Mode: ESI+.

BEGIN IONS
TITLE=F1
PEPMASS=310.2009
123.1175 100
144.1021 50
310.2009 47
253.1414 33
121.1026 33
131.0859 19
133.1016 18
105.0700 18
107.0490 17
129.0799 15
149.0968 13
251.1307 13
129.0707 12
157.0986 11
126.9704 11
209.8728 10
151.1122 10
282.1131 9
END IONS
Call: Tentative composition C17H28NO4+. Confidence 0.80. tR 368 s. CE 15.
Peak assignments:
- m/z 310.2009 precursor
- m/z 253.1414 C14H21O4+ loss of C3H7N
- m/z 151.1122 C10H15O+
- m/z 149.0968 C10H13O+
- m/z 144.1021 C7H14NO2+
- m/z 133.1016 C10H13+
- m/z 131.0859 C10H11+
- m/z 129.0707 C10H9+
- m/z 123.1175 C9H15+
- m/z 121.1026 C9H13+
- m/z 107.0490 C7H7O+
- m/z 105.0700 C8H9+

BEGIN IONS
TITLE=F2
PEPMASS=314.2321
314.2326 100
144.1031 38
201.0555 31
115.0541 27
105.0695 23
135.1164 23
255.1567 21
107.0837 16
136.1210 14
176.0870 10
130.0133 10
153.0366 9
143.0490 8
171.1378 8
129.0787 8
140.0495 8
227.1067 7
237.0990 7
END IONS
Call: Tentative composition C17H32NO4+. A better scan would help confirm this. tR 401 s. CE 15.

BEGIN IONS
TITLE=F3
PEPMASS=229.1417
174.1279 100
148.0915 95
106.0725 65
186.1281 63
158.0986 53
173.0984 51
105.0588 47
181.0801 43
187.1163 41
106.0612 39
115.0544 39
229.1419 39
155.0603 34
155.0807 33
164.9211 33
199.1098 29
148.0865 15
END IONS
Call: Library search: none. Formula: undetermined. tR 548 s. CE 15.

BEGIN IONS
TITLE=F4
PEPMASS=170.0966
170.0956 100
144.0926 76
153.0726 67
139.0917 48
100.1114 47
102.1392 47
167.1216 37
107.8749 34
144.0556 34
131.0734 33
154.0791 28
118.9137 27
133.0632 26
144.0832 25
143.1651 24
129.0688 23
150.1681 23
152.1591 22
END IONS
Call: Ion formula C12H12N+; adduct and structure open. A better scan would help confirm this. Some main peaks are unassigned, so the spectrum may be mixed. tR 638 s. CE 15.

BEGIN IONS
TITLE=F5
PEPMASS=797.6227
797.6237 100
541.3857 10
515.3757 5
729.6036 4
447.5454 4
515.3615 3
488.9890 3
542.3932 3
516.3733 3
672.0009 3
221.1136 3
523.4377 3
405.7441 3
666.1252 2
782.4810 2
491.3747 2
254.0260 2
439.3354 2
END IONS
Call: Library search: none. Formula: undetermined. tR 651 s. CE 15.

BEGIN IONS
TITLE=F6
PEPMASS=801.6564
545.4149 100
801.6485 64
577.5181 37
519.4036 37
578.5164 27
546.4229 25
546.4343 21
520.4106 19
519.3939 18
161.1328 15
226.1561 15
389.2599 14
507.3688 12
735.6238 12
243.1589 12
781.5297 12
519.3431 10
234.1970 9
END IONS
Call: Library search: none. Formula: undetermined. By mass alone: 161.1328 C12H17+. tR 652 s. CE 15.

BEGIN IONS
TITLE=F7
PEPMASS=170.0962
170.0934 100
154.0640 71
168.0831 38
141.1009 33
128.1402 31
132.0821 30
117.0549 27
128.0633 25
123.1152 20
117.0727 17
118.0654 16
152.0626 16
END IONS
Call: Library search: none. Formula: undetermined. By mass alone: 132.0821 C9H10N+, 118.0654 C8H8N+. tR 655 s. CE 15.

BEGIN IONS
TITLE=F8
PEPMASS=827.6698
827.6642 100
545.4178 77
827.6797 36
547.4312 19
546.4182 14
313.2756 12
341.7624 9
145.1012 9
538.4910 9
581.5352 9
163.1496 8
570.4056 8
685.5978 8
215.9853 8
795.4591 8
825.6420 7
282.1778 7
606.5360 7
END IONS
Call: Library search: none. Formula: undetermined. By mass alone: 163.1496 C12H19+, 145.1012 C11H13+. tR 657 s. CE 15.

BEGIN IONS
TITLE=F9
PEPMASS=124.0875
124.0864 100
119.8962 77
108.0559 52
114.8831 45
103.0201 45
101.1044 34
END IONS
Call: Tentative composition C6H10N3+. A better scan would help confirm this. Some main peaks are unassigned, so the spectrum may be mixed. tR 662 s. CE 15.

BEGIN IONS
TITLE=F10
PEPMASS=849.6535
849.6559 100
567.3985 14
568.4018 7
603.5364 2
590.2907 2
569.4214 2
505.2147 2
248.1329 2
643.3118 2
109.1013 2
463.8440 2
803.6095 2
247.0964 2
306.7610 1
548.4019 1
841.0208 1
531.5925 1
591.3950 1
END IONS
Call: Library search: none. Formula: undetermined. Mass differences fit C2H6O to 803.6095. By mass alone: 109.1013 C8H13+. tR 679 s. CE 15.

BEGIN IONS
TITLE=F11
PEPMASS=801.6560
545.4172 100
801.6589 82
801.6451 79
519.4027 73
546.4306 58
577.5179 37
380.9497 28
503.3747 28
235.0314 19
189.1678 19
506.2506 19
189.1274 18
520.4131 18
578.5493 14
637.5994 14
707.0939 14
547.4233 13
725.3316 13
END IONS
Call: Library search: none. Formula: undetermined. tR 683 s. CE 15.

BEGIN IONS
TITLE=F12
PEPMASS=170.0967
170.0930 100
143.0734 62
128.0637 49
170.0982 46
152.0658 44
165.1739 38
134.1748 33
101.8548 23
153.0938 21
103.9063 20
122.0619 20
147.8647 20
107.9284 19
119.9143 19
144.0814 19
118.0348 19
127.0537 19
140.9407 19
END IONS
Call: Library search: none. Formula: undetermined. By mass alone: 144.0814 C10H10N+. tR 731 s. CE 15.

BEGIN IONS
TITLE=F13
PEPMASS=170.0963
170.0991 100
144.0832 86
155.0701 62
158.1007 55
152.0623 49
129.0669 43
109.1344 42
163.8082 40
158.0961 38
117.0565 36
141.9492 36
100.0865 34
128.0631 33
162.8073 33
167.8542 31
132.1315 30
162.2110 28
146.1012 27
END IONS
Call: Tentative composition C12H12N+. A better scan would help confirm this. Some main peaks are unassigned, so the spectrum may be mixed. tR 746 s. CE 15.

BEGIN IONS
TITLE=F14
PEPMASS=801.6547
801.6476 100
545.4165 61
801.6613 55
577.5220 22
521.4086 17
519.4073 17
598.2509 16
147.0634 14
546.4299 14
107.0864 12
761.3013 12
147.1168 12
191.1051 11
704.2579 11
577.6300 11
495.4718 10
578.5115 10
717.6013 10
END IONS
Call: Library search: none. Formula: undetermined. By mass alone: 147.1168 C11H15+, 107.0864 C8H11+. tR 749 s. CE 15.

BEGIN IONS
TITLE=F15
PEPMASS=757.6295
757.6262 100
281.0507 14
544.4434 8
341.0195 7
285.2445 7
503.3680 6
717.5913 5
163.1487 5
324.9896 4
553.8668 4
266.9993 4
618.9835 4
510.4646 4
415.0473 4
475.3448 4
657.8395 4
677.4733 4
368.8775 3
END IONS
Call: Tentative composition C46H86NaO6+. Another ion of the same compound would help confirm this. tR 761 s. CE 15.

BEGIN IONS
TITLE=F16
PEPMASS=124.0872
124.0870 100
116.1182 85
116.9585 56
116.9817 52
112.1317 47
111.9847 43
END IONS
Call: Tentative composition C6H10N3+. A better scan would help confirm this. Some main peaks are unassigned, so the spectrum may be mixed. tR 774 s. CE 15.

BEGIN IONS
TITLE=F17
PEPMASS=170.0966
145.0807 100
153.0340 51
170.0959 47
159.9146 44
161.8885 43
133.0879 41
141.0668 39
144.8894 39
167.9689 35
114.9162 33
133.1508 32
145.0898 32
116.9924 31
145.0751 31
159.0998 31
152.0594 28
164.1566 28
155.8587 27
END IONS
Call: Tentative composition C12H12N+. A better scan would help confirm this. Some main peaks are unassigned, so the spectrum may be mixed. tR 779 s. CE 15.

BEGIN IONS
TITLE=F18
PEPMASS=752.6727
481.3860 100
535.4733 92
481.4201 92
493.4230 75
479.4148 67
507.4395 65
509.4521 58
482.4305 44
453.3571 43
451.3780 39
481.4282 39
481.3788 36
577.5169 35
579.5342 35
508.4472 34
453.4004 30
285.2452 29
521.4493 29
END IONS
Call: Tentative composition C46H90NO6+. Confidence 0.74. tR 788 s. CE 15.
Peak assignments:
- m/z 579.5342 C37H71O4+
- m/z 577.5169 C37H69O4+
- m/z 535.4733 C34H63O4+
- m/z 507.4395 C32H59O4+
- m/z 493.4230 C31H57O4+
- m/z 481.4282 C30H57O4+
- m/z 481.3860 C29H53O5+
- m/z 453.3571 C27H49O5+
- m/z 451.3780 C28H51O4+

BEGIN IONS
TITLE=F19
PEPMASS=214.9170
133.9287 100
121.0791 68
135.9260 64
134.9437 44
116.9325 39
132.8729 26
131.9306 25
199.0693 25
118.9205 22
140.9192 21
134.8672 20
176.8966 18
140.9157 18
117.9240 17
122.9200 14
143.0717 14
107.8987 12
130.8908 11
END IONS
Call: Likely inorganic or metal-containing ion. A better scan would help confirm this. Confidence 0.78. tR 803 s. CE 15.

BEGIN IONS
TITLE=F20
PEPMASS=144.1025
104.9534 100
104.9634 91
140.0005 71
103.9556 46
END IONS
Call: Tentative composition C7H14NO2+. A better scan would help confirm this. Some main peaks are unassigned, so the spectrum may be mixed. The spectrum may be mixed. tR 811 s. CE 15.

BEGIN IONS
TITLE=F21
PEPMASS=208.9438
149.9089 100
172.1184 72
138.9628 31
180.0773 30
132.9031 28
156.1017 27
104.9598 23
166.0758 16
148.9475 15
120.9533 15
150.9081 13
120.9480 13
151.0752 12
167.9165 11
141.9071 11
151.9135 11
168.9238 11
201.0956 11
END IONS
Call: Likely inorganic or metal-containing ion. A better scan would help confirm this. Confidence 0.78. tR 828 s. CE 15.

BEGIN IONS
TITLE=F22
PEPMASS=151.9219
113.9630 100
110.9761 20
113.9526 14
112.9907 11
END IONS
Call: Likely inorganic or metal-containing ion. A better scan would help confirm this. Confidence 0.78. tR 834 s. CE 15.

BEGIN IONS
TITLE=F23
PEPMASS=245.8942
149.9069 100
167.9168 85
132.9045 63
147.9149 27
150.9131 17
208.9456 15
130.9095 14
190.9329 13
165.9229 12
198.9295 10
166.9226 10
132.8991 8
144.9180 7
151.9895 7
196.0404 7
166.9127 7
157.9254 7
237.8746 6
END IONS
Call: Likely inorganic or metal-containing ion. Confidence 0.80. tR 844 s. CE 15.

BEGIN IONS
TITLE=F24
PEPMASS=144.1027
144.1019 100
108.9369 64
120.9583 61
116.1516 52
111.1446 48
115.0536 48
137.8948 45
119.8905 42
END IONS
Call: Tentative composition C7H14NO2+. A better scan would help confirm this. Some main peaks are unassigned, so the spectrum may be mixed. The spectrum may be mixed. tR 847 s. CE 15.

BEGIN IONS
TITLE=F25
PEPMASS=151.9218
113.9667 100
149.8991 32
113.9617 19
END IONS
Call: Likely inorganic or metal-containing ion. A better scan would help confirm this. Confidence 0.78. tR 847 s. CE 15.

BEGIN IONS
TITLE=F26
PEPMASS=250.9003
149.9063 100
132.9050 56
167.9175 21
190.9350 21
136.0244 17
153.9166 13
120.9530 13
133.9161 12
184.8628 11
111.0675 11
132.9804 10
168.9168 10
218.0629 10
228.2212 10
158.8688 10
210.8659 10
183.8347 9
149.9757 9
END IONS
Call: Likely inorganic or metal-containing ion. A better scan would help confirm this. Confidence 0.78. tR 875 s. CE 15.

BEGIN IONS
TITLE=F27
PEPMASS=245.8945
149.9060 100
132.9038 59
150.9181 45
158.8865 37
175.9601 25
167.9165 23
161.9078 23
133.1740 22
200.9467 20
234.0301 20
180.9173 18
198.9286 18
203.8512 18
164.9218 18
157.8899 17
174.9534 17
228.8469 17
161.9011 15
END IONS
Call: Likely inorganic or metal-containing ion. A better scan would help confirm this. Confidence 0.78. tR 899 s. CE 15.

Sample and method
Instrument: Waters SYNAPT G2-S
